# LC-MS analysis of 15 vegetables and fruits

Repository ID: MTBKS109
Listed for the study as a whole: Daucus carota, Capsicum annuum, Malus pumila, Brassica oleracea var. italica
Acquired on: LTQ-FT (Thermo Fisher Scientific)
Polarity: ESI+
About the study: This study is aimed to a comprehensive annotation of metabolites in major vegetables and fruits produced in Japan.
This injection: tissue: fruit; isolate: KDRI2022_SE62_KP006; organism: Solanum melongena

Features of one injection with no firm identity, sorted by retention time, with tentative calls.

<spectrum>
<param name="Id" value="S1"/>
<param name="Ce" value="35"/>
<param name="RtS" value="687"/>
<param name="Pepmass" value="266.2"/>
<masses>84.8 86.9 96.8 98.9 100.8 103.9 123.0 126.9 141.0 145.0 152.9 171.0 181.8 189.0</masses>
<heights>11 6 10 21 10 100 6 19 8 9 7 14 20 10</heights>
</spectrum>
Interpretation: Tentative composition C11H24NO6+. This spectrum alone may not be enough to confirm it.

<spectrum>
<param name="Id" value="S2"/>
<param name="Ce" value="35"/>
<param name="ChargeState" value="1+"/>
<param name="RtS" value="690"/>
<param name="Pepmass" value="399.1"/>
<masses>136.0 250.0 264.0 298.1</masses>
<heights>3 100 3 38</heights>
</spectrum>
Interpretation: Tentative composition C15H23N6O5S+. This spectrum alone may not be enough to confirm it. Confidence 0.82.
Ranked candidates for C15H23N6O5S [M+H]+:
  0.30 S-adenosyl-L-methionine, C[S+](CCC(N)C(=O)O)CC1OC(n2cnc3c(N)ncnc32)C(O)C1O
  0.70 something else

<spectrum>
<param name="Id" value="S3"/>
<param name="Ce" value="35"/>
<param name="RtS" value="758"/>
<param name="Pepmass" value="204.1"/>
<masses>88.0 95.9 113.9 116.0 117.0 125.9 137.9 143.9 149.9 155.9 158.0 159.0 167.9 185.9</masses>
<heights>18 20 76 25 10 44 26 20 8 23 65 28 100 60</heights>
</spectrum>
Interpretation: Tentative composition C8H14NO5+. This spectrum alone may not be enough to confirm it.

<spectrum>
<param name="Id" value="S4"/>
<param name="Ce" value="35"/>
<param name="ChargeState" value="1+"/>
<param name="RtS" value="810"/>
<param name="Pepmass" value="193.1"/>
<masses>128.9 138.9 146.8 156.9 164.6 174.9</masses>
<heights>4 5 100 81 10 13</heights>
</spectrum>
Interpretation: Tentative composition C7H13O6+. This spectrum alone may not be enough to confirm it.

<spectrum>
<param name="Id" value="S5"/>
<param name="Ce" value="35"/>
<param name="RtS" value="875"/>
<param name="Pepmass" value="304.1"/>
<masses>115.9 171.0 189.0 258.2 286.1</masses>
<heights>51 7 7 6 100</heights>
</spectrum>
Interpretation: Tentative composition C12H22N3O6+. This spectrum alone may not be enough to confirm it.

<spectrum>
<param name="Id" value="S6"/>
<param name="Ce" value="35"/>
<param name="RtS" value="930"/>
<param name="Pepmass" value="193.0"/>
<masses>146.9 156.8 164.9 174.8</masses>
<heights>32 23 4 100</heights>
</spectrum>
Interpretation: Tentative composition C6H9O7+. This spectrum alone may not be enough to confirm it.

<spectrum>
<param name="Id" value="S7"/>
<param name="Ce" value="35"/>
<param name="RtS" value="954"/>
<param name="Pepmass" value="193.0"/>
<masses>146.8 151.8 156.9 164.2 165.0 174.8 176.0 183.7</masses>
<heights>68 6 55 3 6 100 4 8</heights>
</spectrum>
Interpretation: Tentative composition C6H9O7+. This spectrum alone may not be enough to confirm it.

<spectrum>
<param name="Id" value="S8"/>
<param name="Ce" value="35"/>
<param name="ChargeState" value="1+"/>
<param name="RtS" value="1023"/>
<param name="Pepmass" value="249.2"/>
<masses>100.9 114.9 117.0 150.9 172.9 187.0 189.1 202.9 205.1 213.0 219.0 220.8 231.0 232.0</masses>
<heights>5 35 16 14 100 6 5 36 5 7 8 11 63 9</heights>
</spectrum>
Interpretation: Tentative composition C13H29O4+. This spectrum alone may not be enough to confirm it.

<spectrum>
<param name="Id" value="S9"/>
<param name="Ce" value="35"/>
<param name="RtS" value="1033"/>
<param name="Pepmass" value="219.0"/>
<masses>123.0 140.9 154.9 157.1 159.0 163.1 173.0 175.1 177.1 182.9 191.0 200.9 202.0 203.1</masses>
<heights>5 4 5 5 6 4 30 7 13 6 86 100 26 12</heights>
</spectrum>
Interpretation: Tentative composition C9H8NaO5+. This spectrum alone may not be enough to confirm it.

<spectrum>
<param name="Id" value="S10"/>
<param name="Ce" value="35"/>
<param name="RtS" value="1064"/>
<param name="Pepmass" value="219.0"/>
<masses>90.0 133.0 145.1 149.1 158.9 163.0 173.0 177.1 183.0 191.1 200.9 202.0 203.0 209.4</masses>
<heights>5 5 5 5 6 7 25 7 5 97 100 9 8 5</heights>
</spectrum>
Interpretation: Tentative composition C6H12KO6+. This spectrum alone may not be enough to confirm it.

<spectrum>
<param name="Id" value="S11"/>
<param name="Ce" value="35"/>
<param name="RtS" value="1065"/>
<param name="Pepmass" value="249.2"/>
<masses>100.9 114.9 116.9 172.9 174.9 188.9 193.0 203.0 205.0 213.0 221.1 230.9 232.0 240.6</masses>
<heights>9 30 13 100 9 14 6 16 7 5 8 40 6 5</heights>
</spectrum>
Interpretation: Tentative composition C13H29O4+. This spectrum alone may not be enough to confirm it.

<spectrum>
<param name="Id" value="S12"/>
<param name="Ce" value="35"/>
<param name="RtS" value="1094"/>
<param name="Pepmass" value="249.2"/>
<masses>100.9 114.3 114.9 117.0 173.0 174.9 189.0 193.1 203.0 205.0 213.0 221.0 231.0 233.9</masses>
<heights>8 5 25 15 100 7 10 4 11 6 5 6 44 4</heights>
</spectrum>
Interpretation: Tentative composition C13H29O4+. This spectrum alone may not be enough to confirm it.

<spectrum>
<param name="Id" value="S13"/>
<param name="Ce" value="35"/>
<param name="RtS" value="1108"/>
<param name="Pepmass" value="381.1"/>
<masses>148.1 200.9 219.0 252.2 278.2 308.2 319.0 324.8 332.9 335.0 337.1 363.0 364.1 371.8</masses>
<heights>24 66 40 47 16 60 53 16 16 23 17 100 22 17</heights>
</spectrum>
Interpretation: Tentative composition C15H18NaO10+. This spectrum alone may not be enough to confirm it.

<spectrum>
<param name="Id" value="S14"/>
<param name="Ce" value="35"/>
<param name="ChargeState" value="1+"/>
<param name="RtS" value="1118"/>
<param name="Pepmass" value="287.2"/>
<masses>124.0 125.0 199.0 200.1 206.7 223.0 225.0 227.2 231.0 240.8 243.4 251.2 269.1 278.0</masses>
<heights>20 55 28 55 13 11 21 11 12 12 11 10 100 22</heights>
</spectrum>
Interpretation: Tentative composition C16H31O4+. This spectrum alone may not be enough to confirm it.

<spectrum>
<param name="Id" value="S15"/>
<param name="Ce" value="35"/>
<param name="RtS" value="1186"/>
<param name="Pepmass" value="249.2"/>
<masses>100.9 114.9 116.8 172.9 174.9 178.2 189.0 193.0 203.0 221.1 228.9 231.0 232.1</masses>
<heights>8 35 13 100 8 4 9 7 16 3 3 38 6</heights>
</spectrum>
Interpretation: Tentative composition C13H29O4+. This spectrum alone may not be enough to confirm it.

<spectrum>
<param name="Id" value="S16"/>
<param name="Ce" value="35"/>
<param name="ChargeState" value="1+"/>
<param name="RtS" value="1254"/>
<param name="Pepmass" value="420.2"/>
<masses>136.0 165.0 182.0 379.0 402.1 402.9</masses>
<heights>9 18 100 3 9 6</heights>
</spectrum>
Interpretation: Tentative composition C18H30NO10+. This spectrum alone may not be enough to confirm it. Confidence 0.57.

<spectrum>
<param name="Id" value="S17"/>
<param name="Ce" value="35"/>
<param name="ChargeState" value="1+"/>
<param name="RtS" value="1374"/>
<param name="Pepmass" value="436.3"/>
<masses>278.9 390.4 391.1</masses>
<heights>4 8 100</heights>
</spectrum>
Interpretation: Tentative composition C26H46NO4+. This spectrum alone may not be enough to confirm it.

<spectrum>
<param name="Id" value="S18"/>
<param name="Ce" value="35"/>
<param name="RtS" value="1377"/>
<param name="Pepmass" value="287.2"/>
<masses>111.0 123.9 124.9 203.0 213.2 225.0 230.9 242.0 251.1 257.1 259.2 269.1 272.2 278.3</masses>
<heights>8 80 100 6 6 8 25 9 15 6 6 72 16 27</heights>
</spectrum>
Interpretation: Tentative composition C16H31O4+. This spectrum alone may not be enough to confirm it.

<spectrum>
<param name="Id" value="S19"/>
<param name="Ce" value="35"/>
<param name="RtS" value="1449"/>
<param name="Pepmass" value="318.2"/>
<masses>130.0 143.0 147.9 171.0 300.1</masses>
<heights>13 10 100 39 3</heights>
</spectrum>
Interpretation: Tentative composition C13H24N3O6+. This spectrum alone may not be enough to confirm it.

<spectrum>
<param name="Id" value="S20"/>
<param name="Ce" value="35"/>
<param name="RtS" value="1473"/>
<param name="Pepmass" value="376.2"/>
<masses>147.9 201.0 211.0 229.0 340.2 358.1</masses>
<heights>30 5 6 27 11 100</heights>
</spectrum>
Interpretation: Tentative composition C15H26N3O8+. This spectrum alone may not be enough to confirm it.

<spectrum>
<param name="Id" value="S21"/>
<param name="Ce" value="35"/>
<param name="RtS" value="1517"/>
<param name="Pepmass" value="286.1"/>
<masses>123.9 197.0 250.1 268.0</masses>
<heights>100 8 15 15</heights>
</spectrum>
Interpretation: Tentative composition C12H16NO7+. This spectrum alone may not be enough to confirm it.

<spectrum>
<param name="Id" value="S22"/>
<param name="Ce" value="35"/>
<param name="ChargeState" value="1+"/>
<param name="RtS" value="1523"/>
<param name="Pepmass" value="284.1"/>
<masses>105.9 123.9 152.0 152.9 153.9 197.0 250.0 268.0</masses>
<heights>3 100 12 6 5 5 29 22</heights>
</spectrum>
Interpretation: Tentative composition C10H14N5O5+. This spectrum alone may not be enough to confirm it.

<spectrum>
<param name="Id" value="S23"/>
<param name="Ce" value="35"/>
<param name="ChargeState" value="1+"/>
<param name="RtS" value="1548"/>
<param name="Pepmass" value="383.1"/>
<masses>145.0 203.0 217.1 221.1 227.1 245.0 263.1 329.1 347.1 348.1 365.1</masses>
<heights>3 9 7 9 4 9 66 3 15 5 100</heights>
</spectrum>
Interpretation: Tentative composition C17H23N2O8+. This spectrum alone may not be enough to confirm it.

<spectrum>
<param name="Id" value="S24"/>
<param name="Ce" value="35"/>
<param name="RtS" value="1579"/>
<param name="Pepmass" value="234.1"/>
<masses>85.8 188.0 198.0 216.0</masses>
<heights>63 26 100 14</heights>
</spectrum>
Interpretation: Tentative composition C9H16NO6+. This spectrum alone may not be enough to confirm it.

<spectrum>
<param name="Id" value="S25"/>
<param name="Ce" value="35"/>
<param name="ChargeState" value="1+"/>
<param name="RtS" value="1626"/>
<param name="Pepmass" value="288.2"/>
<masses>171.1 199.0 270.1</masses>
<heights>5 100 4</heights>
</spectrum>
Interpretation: Tentative composition C13H26N3O4+. This spectrum alone may not be enough to confirm it.

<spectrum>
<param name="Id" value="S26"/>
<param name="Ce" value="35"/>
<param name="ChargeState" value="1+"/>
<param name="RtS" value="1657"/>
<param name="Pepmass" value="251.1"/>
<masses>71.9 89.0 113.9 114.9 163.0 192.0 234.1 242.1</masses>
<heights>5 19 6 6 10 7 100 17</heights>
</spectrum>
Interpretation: Tentative composition C13H19N2O3+. This spectrum alone may not be enough to confirm it.

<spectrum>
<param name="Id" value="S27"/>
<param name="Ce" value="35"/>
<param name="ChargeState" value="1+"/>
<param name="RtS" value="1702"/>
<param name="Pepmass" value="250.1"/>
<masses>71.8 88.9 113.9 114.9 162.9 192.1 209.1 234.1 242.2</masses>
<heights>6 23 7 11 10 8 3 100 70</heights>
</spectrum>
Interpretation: Likely multiply charged ion. Another ion of the same compound would help confirm this. Confidence 0.90.

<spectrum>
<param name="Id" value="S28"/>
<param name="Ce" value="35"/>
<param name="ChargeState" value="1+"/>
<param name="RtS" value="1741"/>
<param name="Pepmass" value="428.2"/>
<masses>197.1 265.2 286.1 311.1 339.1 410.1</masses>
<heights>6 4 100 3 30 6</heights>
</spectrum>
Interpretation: Tentative composition C18H38NO10+. This spectrum alone may not be enough to confirm it.

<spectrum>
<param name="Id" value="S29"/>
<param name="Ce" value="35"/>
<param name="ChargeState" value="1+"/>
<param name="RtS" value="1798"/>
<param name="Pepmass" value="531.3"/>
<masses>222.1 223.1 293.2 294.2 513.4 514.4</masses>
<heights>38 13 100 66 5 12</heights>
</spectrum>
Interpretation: Tentative composition C28H43N4O6+. This spectrum alone may not be enough to confirm it. Confidence 0.74.
Ranked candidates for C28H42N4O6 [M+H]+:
  0.46 Kukoamine A, O=C(CCc1ccc(O)c(O)c1)NCCCNCCCCNCCCNC(=O)CCc1ccc(O)c(O)c1
  0.13 Kukoamine B, NCCCN(CCCCNCCCNC(=O)CCc1ccc(O)c(O)c1)C(=O)CCc1ccc(O)c(O)c1
  0.41 something else
